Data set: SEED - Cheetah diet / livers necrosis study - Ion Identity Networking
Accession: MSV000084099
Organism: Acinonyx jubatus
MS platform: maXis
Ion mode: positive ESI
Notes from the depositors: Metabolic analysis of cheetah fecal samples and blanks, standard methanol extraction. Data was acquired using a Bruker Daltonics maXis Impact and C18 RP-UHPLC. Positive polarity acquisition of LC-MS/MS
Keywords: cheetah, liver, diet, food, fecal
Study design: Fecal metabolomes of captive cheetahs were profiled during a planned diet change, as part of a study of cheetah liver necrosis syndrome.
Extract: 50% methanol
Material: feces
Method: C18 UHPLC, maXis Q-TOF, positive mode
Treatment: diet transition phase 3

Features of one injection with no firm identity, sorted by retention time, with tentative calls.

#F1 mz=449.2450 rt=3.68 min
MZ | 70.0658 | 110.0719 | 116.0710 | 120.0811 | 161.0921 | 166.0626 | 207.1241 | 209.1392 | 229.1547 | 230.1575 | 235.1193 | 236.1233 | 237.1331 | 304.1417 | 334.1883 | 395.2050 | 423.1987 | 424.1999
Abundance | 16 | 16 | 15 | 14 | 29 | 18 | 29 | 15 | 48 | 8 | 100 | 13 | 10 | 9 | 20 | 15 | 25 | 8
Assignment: Likely magnesium adduct ion: MgC17H37N4O8+. Confidence 0.81.

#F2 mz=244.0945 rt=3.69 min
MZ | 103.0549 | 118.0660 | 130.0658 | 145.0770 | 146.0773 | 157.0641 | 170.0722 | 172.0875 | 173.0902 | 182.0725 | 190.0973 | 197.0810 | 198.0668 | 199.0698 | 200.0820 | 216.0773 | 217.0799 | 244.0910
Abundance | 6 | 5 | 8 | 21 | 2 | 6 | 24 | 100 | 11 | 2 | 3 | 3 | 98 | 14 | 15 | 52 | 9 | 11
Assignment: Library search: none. No formula scored well. Low-mass fragments fit 172.0875 C10H10N3+, 130.0658 C9H8N+, 103.0549 C8H7+.

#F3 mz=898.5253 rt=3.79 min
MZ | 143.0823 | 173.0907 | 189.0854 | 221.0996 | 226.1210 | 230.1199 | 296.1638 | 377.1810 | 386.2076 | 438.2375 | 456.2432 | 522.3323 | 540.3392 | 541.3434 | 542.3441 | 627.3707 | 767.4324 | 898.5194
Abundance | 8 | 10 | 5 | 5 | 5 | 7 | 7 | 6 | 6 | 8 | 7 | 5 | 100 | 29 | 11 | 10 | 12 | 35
ion | C6H11N2O2+ | - | - | - | - | - | - | C17H29O9+ | - | - | - | - | - | - | - | - | - | precursor
Assignment: Tentative composition C41H72N9O13+. Confidence 0.57.

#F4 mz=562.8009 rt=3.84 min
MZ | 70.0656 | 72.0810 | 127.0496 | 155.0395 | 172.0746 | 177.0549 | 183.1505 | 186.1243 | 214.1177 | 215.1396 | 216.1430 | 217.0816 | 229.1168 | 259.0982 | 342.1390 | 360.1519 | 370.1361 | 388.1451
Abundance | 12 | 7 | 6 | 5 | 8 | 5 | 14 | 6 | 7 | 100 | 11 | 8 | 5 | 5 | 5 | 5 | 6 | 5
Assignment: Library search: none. No formula scored well. Low-mass fragments fit 72.0810 C4H10N+, 70.0656 C4H8N+.

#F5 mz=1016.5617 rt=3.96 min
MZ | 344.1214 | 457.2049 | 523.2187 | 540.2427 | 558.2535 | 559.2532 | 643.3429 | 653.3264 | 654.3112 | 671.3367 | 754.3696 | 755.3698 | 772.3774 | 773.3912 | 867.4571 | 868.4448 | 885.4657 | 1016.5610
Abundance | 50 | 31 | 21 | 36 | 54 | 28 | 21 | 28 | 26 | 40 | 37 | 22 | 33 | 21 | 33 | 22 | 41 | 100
ion | - | - | - | - | - | - | - | - | - | - | - | - | - | C29H57N8O16+ | - | - | C42H63N9O12+• | precursor
Assignment: Tentative composition C44H78N11O16+. Confidence 0.65.

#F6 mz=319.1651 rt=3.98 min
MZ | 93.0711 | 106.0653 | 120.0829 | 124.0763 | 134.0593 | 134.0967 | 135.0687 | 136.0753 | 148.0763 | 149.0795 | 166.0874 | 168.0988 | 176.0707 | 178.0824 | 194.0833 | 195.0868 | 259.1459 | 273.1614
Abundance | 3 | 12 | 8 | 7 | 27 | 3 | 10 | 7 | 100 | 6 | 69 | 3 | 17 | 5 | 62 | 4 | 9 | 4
ion | - | C7H8N+ | - | C7H10NO+ (loss of C10H13NO3) | - | - | C8H9NO+• | C8H10NO+ (loss of C9H13NO3) | C9H10NO+ (loss of C8H13NO3) | - | C9H12NO2+ (loss of C8H11NO2) | - | C10H10NO2+ (loss of C7H13NO2) | - | - | - | C15H19N2O2+ (loss of C2H4O2) | -
Assignment: Likely formula C17H22N2O4 ([M+H]+, ion C17H23N2O4+). Confidence 0.87.

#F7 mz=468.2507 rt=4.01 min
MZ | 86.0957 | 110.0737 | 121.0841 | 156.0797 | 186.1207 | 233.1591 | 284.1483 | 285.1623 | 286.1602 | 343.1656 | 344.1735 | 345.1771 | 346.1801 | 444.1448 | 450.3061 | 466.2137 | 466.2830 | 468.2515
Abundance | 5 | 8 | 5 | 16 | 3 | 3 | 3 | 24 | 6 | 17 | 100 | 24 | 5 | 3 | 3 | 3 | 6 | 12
ion | - | - | - | - | - | - | - | - | C21H20N+ (loss of C5H14N2O5) | C19H23N2O4+ (loss of C7H11NO) | C19H24N2O4+• | - | - | - | - | - | - | precursor
Assignment: Tentative composition C26H34N3O5+. May be an in-source fragment. Confidence 0.90.

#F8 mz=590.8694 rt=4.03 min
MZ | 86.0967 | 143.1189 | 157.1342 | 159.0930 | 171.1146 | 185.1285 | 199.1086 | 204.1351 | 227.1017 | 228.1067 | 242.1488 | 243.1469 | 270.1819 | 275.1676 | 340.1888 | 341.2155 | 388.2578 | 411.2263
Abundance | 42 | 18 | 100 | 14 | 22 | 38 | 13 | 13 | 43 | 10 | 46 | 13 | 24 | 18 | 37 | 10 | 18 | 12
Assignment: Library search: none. No formula scored well. Low-mass fragments fit 157.1342 C8H17N2O+, 143.1189 C7H15N2O+, 86.0967 C5H12N+. Commonly read as 86.0967 (leucine or isoleucine immonium), though other structures fit.

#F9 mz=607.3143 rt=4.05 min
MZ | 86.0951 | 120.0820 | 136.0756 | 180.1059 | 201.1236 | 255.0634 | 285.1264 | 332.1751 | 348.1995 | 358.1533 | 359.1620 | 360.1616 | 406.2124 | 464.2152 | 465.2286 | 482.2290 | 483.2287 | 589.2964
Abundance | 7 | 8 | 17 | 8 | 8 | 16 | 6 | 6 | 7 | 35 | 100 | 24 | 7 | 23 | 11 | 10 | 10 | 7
ion | - | C8H10N+ | C8H10NO+ | - | C9H17N2O3+ | - | - | - | - | C19H22N2O5+• | C19H23N2O5+ | C23H22NO3+ | C24H28N3O3+ | - | C28H33O6+ (loss of C5H10N4O) | C26H32N3O6+ (loss of C7H11NO) | C30H31N2O4+ (loss of C3H12N2O3) | -
Assignment: Likely formula C33H42N4O7 ([M+H]+, ion C33H43N4O7+). Class: Tetrapyrroles and derivatives. Confidence 0.87.

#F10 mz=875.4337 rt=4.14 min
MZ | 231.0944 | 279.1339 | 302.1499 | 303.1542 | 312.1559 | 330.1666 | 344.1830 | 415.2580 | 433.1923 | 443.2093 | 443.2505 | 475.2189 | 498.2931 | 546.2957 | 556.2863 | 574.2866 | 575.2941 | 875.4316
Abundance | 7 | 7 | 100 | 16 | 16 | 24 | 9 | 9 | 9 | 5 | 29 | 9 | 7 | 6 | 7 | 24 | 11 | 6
ion | C4H15N4O7+ | C14H19N2O4+ | - | - | C14H22N3O5+ | C14H24N3O6+ | - | - | - | - | - | - | - | - | - | - | - | precursor
Assignment: Tentative composition C41H63N8O11S+. Confidence 0.53.

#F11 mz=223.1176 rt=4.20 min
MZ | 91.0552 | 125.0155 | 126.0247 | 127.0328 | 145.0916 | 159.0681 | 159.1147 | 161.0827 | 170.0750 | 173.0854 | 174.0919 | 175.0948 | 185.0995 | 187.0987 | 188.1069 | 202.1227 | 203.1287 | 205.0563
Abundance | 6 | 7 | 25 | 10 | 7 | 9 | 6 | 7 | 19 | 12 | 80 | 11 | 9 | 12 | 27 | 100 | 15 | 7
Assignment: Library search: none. No formula scored well. Low-mass fragments fit 161.0827 C8H9N4+, 91.0552 C7H7+.

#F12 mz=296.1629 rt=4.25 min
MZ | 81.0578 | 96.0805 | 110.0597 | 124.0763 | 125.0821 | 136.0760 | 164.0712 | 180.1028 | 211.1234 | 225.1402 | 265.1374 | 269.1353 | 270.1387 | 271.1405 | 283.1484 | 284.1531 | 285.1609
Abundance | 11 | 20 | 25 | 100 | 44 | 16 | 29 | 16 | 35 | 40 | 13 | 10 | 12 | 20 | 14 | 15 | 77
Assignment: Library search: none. No formula scored well. Low-mass fragments fit 136.0760 C8H10NO+, 124.0763 C7H10NO+, 96.0805 C6H10N+. Commonly read as 136.0760 (tyrosine immonium), though other structures fit.

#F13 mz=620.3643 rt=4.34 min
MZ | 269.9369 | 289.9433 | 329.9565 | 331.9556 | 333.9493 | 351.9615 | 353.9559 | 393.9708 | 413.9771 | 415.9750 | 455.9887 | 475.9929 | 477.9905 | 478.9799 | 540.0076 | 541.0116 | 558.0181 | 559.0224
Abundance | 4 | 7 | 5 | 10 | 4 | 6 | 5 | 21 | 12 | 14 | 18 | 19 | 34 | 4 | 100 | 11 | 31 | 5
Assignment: Tentative composition C31H50N5O8+. This scan alone may not settle the call. Some main peaks are unassigned, so the spectrum may be mixed.

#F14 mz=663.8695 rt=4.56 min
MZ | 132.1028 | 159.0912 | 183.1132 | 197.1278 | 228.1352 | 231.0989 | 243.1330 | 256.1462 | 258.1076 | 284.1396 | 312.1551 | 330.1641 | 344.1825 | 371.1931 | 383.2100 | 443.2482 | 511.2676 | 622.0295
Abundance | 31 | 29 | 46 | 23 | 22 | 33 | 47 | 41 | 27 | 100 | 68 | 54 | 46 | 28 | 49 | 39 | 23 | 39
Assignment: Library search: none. No formula scored well. Low-mass fragments fit 132.1028 C6H14NO2+.

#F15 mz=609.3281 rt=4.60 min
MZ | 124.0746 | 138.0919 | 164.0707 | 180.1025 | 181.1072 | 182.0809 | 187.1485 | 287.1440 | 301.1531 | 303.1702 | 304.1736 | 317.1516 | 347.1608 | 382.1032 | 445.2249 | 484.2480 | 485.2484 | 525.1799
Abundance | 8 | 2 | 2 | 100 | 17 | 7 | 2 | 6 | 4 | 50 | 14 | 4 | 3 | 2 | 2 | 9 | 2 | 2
ion | - | - | - | C10H14NO2+ | - | C9H12NO3+ | - | C21H19O+ | - | C17H23N2O3+ | - | C17H21N2O4+ | - | - | - | - | - | -
Assignment: Likely formula C33H44N4O7 ([M+H]+, ion C33H45N4O7+). Confidence 0.87.
Candidates for C33H44N4O7 [M+H]+, with the chance of each: CCC1=C(C)C(Cc2[nH]c(Cc3[nH]c(CC4NC(=O)C(C)=C4CCO)c(C)c3CCC(=O)O)c(CCC(=O)O)c2C)NC1=O: 0.30 | CC=C1C(=O)NC(Cc2[nH]c(Cc3[nH]c(=CC4NC(=O)C(C)C4CC)c(=CO)c3CCC(=O)O)c(CCC(=O)O)c2C)C1C: 0.04 | CCC1C(=O)NC(Cc2[nH]c(Cc3[nH]c(C=C4NC(=O)C(C)C4CC)c(C)c3CCC(=O)O)c(CCC(=O)O)c2C)C1=CO: 0.04 | none of these: 0.62

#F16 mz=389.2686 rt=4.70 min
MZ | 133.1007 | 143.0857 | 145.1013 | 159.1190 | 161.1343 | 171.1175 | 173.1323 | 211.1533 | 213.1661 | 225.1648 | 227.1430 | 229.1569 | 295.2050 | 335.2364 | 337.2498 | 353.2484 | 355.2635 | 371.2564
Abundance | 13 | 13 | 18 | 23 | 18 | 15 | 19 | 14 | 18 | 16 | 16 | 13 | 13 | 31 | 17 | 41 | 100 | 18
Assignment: The ion is C24H37O4+.

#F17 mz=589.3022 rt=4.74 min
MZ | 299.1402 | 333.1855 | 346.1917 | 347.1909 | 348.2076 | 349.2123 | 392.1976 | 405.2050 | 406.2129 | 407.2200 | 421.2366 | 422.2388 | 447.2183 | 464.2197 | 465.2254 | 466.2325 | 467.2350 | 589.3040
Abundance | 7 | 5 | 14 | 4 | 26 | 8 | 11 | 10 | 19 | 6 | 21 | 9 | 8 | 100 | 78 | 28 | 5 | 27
ion | C17H19N2O3+ | C23H25O2+ | C22H24N3O+ | - | C22H26N3O+ | - | C23H26N3O3+ (loss of C10H15NO3) | C21H29N2O6+ (loss of C12H12N2) | C24H28N3O3+ (loss of C9H13NO3) | C21H31N2O6+ (loss of C12H10N2) | - | - | C28H31O5+ (loss of C5H10N4O) | C26H30N3O5+ (loss of C7H11NO) | C26H31N3O5+• | - | - | precursor
Assignment: Likely formula C33H40N4O6 ([M+H]+, ion C33H41N4O6+). Confidence 0.87.
Candidates for C33H40N4O6 [M+H]+, with the chance of each: CC=C1C(=CC2=NC(=Cc3[nH]c(CC4NC(=O)C(CC)=C4C)c(C)c3CCC(=O)O)C(CCC(=O)O)=C2C)NC(=O)C1C (in silico): 0.13 | none of these: 0.87

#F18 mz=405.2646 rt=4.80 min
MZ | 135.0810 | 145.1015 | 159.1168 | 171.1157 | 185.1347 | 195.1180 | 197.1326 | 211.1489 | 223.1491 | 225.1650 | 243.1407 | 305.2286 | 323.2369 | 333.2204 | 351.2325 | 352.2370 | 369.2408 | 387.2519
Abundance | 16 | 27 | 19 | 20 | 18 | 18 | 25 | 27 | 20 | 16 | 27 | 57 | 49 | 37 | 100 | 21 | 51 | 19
ion | C9H11O+ | C11H13+ | C12H15+ | - | - | C15H15+ | C15H17+ | C16H19+ (loss of C8H18O5) | - | C17H21+ (loss of C7H16O5) | - | C23H29+ (loss of CH8O5) | C23H31O+ (loss of CH6O4) | - | C24H31O2+ (loss of 3 H2O) | - | - | -
Assignment: Likely 3a-7,12-diketo-cholanic-acid, CC(CCC(=O)O)C1CCC2C3C(=O)CC4CC(O)CCC4(C)C3CC(=O)C12C or a close isomer (C24H36O5, [M+H]+). Class: Steroids and steroid derivatives. Confidence 0.81.
Candidates for C24H36O5 [M+H]+, with the chance of each: 3a-7,12-diketo-cholanic-acid, CC(CCC(=O)O)C1CCC2C3C(=O)CC4CC(O)CCC4(C)C3CC(=O)C12C: 0.44 | CC(CCC(=O)O)C1CC(=O)C2=C3CCC4CC(O)CCC4(C)C3CC(O)C21C: 0.05 | CC12CCC(O)CC1CC(=O)C1(C)C2CC(=O)C2(C)C(CCCC(=O)O)CCC21: 0.05 | 3alpha-Hydroxy-11,12-dioxo-5beta-cholan-24-oic Acid, CC(CCC(=O)O)C1CCC2C3CCC4CC(O)CCC4(C)C3C(=O)C(=O)C12C: 0.04 | 2beta,3beta-Dihydroxy-6-oxo-5alpha-chol-7-en-24-oic acid, CC(CCC(=O)O)C1CCC2C3=CC(=O)C4CC(O)C(O)CC4(C)C3CCC21C: 0.03 | none of these: 0.39

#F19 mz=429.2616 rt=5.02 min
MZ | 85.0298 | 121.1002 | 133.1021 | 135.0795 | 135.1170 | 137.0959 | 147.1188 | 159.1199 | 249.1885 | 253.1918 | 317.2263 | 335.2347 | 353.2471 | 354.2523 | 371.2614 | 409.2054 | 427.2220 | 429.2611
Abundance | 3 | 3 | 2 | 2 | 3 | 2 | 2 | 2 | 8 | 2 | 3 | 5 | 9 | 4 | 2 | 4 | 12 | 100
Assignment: Tentative composition C24H38NaO5+.

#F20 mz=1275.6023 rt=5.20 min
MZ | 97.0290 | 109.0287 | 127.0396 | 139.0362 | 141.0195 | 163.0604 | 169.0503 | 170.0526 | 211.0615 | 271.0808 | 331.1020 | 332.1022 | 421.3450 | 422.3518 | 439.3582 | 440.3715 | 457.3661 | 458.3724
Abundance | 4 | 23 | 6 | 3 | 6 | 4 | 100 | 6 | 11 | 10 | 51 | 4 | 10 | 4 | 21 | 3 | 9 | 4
ion | C5H5O2+ | C6H5O2+ | C6H7O3+ | - | C6H5O4+ | - | C8H9O4+ | - | C10H11O5+ | - | C14H19O9+ | - | - | - | C30H47O2+ | - | - | -
Assignment: Likely Soyasaponin Af, CC(=O)OCC1OC(OC2C(O)COC(OC3C(O)C(C)(C)CC4C5=CCC6C7(C)CCC(OC8OC(C(=O)O)C(O)C(O)C8OC8OC(CO)C(O)C(O)C8O)C(C)(CO)C7CCC6(C)C5(C)CCC43C)C2O)C(OC(C)=O)C(OC(C)=O)C1OC(C)=O or a close isomer (C61H94O28, [M+H]+). Confidence 0.78.
Candidates for C61H94O28 [M+H]+, with the chance of each: Soyasaponin Af, CC(=O)OCC1OC(OC2C(O)COC(OC3C(O)C(C)(C)CC4C5=CCC6C7(C)CCC(OC8OC(C(=O)O)C(O)C(O)C8OC8OC(CO)C(O)C(O)C8O)C(C)(CO)C7CCC6(C)C5(C)CCC43C)C2O)C(OC(C)=O)C(OC(C)=O)C1OC(C)=O: 0.78 | none of these: 0.22

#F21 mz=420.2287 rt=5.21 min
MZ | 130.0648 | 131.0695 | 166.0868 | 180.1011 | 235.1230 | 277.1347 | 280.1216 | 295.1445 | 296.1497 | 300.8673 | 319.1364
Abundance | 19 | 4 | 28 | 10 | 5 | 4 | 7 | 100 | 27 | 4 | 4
ion | C9H8N+ | - | C9H12NO2+ | - | C16H15N2+ (loss of C9H15NO3) | - | - | C18H19N2O2+ (loss of C7H11NO) | - | - | -
Assignment: Tentative composition C25H30N3O3+. Confidence 0.61.

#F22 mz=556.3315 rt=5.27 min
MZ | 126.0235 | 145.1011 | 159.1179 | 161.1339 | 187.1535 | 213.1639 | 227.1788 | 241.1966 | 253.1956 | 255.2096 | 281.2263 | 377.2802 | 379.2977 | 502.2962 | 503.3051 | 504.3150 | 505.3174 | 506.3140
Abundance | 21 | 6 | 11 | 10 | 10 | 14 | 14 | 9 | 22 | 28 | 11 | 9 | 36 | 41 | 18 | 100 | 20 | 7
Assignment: The ion is C29H50NO7S+.

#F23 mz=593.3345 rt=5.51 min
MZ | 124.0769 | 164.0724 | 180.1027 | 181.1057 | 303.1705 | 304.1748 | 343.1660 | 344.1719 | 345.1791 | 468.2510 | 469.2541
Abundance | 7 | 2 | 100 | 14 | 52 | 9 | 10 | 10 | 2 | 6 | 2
ion | C7H10NO+ | - | C10H14NO2+ | - | C17H23N2O3+ | - | C19H23N2O4+ | - | - | C26H34N3O5+ (loss of C7H11NO) | -
Assignment: [M+H]+ of C33H44N4O6; best candidate, uncertain: Urobilinogen, CCC1=C(C)C(Cc2[nH]c(Cc3[nH]c(CC4NC(=O)C(C)=C4CC)c(C)c3CCC(=O)O)c(CCC(=O)O)c2C)NC1=O. Confidence 0.65.
Candidates for C33H44N4O6 [M+H]+, with the chance of each: Urobilinogen, CCC1=C(C)C(Cc2[nH]c(Cc3[nH]c(CC4NC(=O)C(C)=C4CC)c(C)c3CCC(=O)O)c(CCC(=O)O)c2C)NC1=O: 0.65 | CCC1=C(C)C(Cc2[nH]c(Cc3[nH]c(CC4NC(=O)C(CC)=C4C)c(C)c3CCC(=O)O)c(CCC(=O)O)c2C)NC1=O: 0.06 | none of these: 0.29

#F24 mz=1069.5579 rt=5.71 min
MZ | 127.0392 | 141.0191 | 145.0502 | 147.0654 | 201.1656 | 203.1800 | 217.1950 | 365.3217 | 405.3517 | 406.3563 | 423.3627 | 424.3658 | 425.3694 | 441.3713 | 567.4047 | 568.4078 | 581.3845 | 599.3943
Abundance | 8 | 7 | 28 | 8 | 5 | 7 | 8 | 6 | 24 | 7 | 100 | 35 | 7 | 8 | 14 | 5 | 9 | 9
ion | C6H7O3+ | C6H5O4+ | C6H9O4+ | C6H11O4+ | - | C15H23+ | C16H25+ | C27H41+ | C30H45+ | - | C30H47O+ | - | - | - | - | - | - | C36H55O7+
Assignment: Likely Soyasaponin bg, CC1=C(O)C(=O)CC(OC2CC(C)(C)CC3C4=CCC5C6(C)CCC(OC7OC(C(=O)O)C(O)C(O)C7OC7OC(CO)C(O)C(O)C7OC7OC(C)C(O)C(O)C7O)C(C)(CO)C6CCC5(C)C4(C)CCC23C)O1 or a close isomer (C54H84O21, [M+H]+). Confidence 0.72.
Candidates for C54H84O21 [M+H]+, with the chance of each: Soyasaponin bg, CC1=C(O)C(=O)CC(OC2CC(C)(C)CC3C4=CCC5C6(C)CCC(OC7OC(C(=O)O)C(O)C(O)C7OC7OC(CO)C(O)C(O)C7OC7OC(C)C(O)C(O)C7O)C(C)(CO)C6CCC5(C)C4(C)CCC23C)O1: 0.72 | none of these: 0.28

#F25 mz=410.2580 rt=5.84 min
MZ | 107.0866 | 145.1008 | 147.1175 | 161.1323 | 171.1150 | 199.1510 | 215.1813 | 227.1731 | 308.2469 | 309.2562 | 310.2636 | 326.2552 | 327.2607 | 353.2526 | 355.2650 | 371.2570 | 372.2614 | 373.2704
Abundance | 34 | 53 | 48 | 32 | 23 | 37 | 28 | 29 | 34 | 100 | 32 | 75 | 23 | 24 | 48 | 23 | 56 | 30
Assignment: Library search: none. No formula scored well. Low-mass fragments fit 147.1175 C11H15+.
